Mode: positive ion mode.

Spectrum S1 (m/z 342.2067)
Tall:
159.081 [C11H11O+ (C10H17NO2 lost)], 237.091, 297.184 [C20H25O2+ (CH3NO lost)]
Medium:
76.079, 80.948, 87.044 [C4H7O2+], 109.101 [C8H13+], 131.085 [C10H11+], 133.048, 137.096 [C9H13O+], 167.202, 183.103 [C10H15O3+ (C11H13N lost)], 221.153 [C14H21O2+ (C7H7NO lost)], 297.112, 307.120
Ion formula probably C21H28NO3+. Confidence 0.78. tR 599 s.

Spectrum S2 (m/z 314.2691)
Tall:
175.148, 193.159, 228.196 [C13H26NO2+ (C5H10O lost)], 237.091, 268.097
Medium:
81.070 [C6H9+], 83.086 [C6H11+], 95.086 [C7H11+], 109.101 [C8H13+], 119.086 [C9H11+ (C9H25NO3 lost)], 133.102 [C10H13+ (C8H23NO3 lost)], 137.096 [C9H13O+ (C9H23NO2 lost)], 147.117 [C11H15+ (C7H21NO3 lost)], 159.081, 211.169 [C13H23O2+ (C5H13NO lost)], 282.122, 286.108, 300.131
Short:
97.101 [C7H13+], 149.132 [C11H17+ (C7H19NO3 lost)], 151.148 [C11H19+ (C7H17NO3 lost)], 297.184
Ion formula probably C18H36NO3+. This scan alone may not settle the call. Confidence 0.76. tR 601 s.

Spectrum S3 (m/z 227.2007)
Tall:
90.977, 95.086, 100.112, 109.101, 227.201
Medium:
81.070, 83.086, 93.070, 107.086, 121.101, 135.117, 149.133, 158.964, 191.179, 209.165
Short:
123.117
C14H27O2+; most likely C14H26O2 as [M+H]+. No structure assigned. Much of the strong signal is not assigned to this ion. tR 603 s.

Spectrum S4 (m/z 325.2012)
Tall:
209.117 [C12H17O3+ (C6H12O2 lost)], 237.112 [C13H17O4+ (C5H12O lost)], 269.139 [C14H21O5+ (C4H8 lost)]
Medium:
153.055 [C8H9O3+ (C10H20O2 lost)], 191.107 [C12H15O2+ (C6H14O3 lost)], 265.122, 293.175 [C17H25O4+ (CH4O lost)], 307.132, 325.203 [precursor]
Short:
111.044 [C6H7O2+], 181.050 [C9H9O4+ (C9H20O lost)]
C18H29O5+; most likely C18H28O5 as [M+H]+. No structure assigned. Confidence 0.84. tR 611 s.

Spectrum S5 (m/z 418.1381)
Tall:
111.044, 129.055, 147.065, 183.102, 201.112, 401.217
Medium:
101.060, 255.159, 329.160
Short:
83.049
Candidate ion formulas, none certain: C17H24NO11+ (score 0.10, explains 79%). tR 614 s.

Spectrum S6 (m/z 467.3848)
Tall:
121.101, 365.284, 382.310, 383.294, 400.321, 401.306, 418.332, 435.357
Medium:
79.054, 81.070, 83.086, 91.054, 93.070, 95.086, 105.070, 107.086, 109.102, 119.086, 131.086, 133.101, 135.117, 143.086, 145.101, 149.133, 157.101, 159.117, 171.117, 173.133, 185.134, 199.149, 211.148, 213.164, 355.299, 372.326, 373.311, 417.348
Mass differences fit CH4O to 435.357. Small ions: 173.133 C13H17+, 171.117 C13H15+, 159.117 C12H15+, 157.101 C12H13+, 149.133 C11H17+, 145.101 C11H13+, 143.086 C11H11+, 135.117 C10H15+, 133.101 C10H13+, 131.086 C10H11+, 121.101 C9H13+, 119.086 C9H11+, 109.102 C8H13+, 107.086 C8H11+, 105.070 C8H9+, 95.086 C7H11+, 93.070 C7H9+, 91.054 C7H7+, 83.086 C6H11+, 81.070 C6H9+, 79.054 C6H7+. Candidate ion formulas, none certain: C27H51N2O4+ (score 0.20, explains 79%). tR 602 s.

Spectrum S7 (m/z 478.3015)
Tall:
97.101 [C7H13+], 125.096 [C8H13O+], 189.112 [C9H17O4+], 203.128 [C10H19O4+], 227.128 [C12H19O4+], 259.154 [C13H23O5+], 443.264 [C23H39O8+ (H2O + NH3 lost)]
Medium:
79.055 [C6H7+], 81.070 [C6H9+], 83.086 [C6H11+], 101.060 [C5H9O2+], 107.086 [C8H11+], 135.081 [C9H11O+], 153.091 [C9H13O2+], 157.123 [C9H17O2+], 171.102 [C9H15O3+], 185.117 [C10H17O3+]
Ion formula probably C23H44NO9+. tR 607 s.

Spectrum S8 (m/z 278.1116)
Tall:
83.086 [C6H11+ (C6H14BrNO lost)], 97.101 [C7H13+ (C5H12BrNO lost)], 163.148, 181.159, 198.185 [C12H24NO+ (HBr lost)], 278.112 [precursor]
Medium:
81.070 [C6H9+ (C6H16BrNO lost)], 86.060 [C4H8NO+ (C8H17Br lost)], 93.070 [C7H9+ (C5H16BrNO lost)], 95.086 [C7H11+ (C5H14BrNO lost)], 97.065 [C6H9O+ (C6H16BrN lost)], 100.076 [C5H10NO+ (C7H15Br lost)], 107.086 [C8H11+ (C4H14BrNO lost)], 109.101 [C8H13+ (C4H12BrNO lost)], 111.081 [C7H11O+ (C5H14BrN lost)], 114.091 [C6H12NO+ (C6H13Br lost)], 121.101 [C9H13+ (C3H12BrNO lost)], 125.096 [C8H13O+ (C4H12BrN lost)], 128.107 [C7H14NO+ (C5H11Br lost)]
Short:
79.055 [C6H7+ (C6H18BrNO lost)], 83.049 [C5H7O+ (C7H18BrN lost)], 88.076 [C4H10NO+ (C8H15Br lost)], 91.054, 99.081 [C6H11O+ (C6H14BrN lost)], 105.070, 123.117 [C9H15+ (C3H10BrNO lost)], 135.117 [C10H15+ (C2H10BrNO lost)], 137.132 [C10H17+ (C2H8BrNO lost)], 139.112 [C9H15O+ (C3H10BrN lost)], 142.123 [C8H16NO+ (C4H9Br lost)], 156.175 [C10H22N+ (C2H3BrO lost)]
C12H25BrNO+; most likely C12H24BrNO as [M+H]+. No structure assigned. Confidence 0.70. tR 601 s.
Candidates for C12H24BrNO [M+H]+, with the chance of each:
  12-bromododecanamide, NC(=O)CCCCCCCCCCCBr 0.37
  something else 0.63

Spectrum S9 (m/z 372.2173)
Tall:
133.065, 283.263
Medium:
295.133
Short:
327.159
Ion formula probably C22H30NO4+. Much of the strong signal is not assigned to this ion. tR 616 s.

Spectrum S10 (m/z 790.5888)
Tall:
115.075 [C6H11O2+], 117.091 [C6H13O2+], 175.133 [C9H19O3+]
Medium:
99.080 [C6H11O+], 233.175 [C12H25O4+]
Short:
97.065 [C6H9O+], 101.096 [C6H13O+]
Likely CC(O)COC(C)COC(C)COC(C)COC(C)COC(C)COC(C)COC(C)COC(C)COC(C)COC(C)COC(C)COC(C)CO (C39H80O14, [M+NH4]+). Likely class: Organooxygen compounds. Confidence 0.76. tR 612 s.
Candidates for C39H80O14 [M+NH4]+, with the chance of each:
  CC(O)COC(C)COC(C)COC(C)COC(C)COC(C)COC(C)COC(C)COC(C)COC(C)COC(C)COC(C)COC(C)CO 0.76
  something else 0.24

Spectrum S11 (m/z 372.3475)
Tall:
234.975, 283.263 [C18H35O2+ (C4H11NO lost)], 372.347 [precursor]
Medium:
137.096 [C9H13O+]
Ion formula probably C22H46NO3+. Confidence 0.53. tR 612 s.
Candidates, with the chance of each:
  3-hydroxybutyl (Z)-octadec-9-enoate, CCCCCCCCC=CCCCCCCCC(=O)OCCC(C)O as [M+NH4]+ 0.10
  2-hexadecanoyloxyethyl-(2-hydroxyethyl)-dimethylazanium, CCCCCCCCCCCCCCCC(=O)OCC[N+](C)(C)CCO as [M]+ 0.04
  something else 0.86

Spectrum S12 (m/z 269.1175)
Tall:
237.091 [C16H13O2+ (CH4O lost)]
Medium:
95.086 [C7H11+ (C10H6O3 lost)], 109.101, 131.049 [C9H7O+ (C8H10O2 lost)], 181.086 [C10H13O3+ (C7H4 lost)], 195.138, 209.060 [C14H9O2+ (C3H8O lost)], 209.117, 213.112, 251.200
Short:
147.117, 195.080 [C14H11O+ (C3H6O2 lost)]
C17H17O3+; most likely C17H16O3 as [M+H]+. No structure assigned. Confidence 0.83. tR 610 s.

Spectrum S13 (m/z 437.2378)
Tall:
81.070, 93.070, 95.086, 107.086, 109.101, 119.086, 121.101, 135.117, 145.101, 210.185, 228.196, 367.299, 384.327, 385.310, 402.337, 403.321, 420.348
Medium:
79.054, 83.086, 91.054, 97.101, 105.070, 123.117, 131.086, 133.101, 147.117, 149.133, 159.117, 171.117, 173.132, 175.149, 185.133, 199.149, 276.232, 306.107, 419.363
Small ions: 173.132 C13H17+, 171.117 C13H15+, 159.117 C12H15+, 149.133 C11H17+, 147.117 C11H15+, 145.101 C11H13+, 135.117 C10H15+, 133.101 C10H13+, 131.086 C10H11+, 123.117 C9H15+, 121.101 C9H13+, 119.086 C9H11+, 109.101 C8H13+, 107.086 C8H11+, 105.070 C8H9+, 97.101 C7H13+, 95.086 C7H11+, 93.070 C7H9+, 91.054 C7H7+, 83.086 C6H11+, 81.070 C6H9+, 79.054 C6H7+. tR 617 s.

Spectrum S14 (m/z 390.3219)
Tall:
137.096 [C9H13O+], 155.070 [C8H11O3+], 173.081 [C8H13O4+], 234.975, 277.216 [C18H29O2+ (C3H15NO3 lost)], 309.242 [C19H33O3+ (C2H11NO2 lost)], 373.081, 373.186
Medium:
81.070 [C6H9+], 85.102 [C6H13+], 95.085 [C7H11+], 101.060 [C5H9O2+], 105.034 [C7H5O+], 109.101 [C8H13+], 111.044 [C6H7O2+], 113.096 [C7H13O+], 121.101 [C9H13+], 129.055 [C6H9O3+], 139.112 [C9H15O+], 165.128 [C11H17O+], 183.102 [C10H15O3+], 227.129, 291.231 [C19H31O2+ (C2H13NO3 lost)], 295.227 [C18H31O3+ (C3H13NO2 lost)], 313.144, 327.254 [C19H35O4+ (C2H9NO lost)]
Short:
83.049 [C5H7O+], 147.117 [C11H15+], 153.091 [C9H13O2+], 155.107 [C9H15O2+], 193.123 [C12H17O2+ (C9H27NO3 lost)]
C21H44NO5+; most likely C21H40O5 as [M+NH4]+. No structure assigned. This scan alone may not settle the call. Confidence 0.75. tR 610 s.

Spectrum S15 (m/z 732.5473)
Tall:
117.091 [C6H13O2+], 175.133 [C9H19O3+]
Medium:
99.081 [C6H11O+], 115.075 [C6H11O2+], 233.175 [C12H25O4+]
Short:
97.065 [C6H9O+], 101.096 [C6H13O+]
Likely PPG (12), CC(O)COC(C)COC(C)COC(C)COC(C)COC(C)COC(C)COC(C)COC(C)COC(C)COC(C)COC(C)CO (C36H74O13, [M+NH4]+). Likely class: Organooxygen compounds. Confidence 0.89. tR 598 s.
Candidates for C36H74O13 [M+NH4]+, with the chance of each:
  PPG (12), CC(O)COC(C)COC(C)COC(C)COC(C)COC(C)COC(C)COC(C)COC(C)COC(C)COC(C)COC(C)CO 0.89
  something else 0.11

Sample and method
Source given for the study: environmental samples
Mass spectrometer: Q Exactive
Study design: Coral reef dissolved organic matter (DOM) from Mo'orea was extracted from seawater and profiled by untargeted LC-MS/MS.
Method: Q Exactive LC-MS/MS, PPL extract
Material: seawater DOM (PPL extract)
Setting: coral reef, Mo'orea
Project: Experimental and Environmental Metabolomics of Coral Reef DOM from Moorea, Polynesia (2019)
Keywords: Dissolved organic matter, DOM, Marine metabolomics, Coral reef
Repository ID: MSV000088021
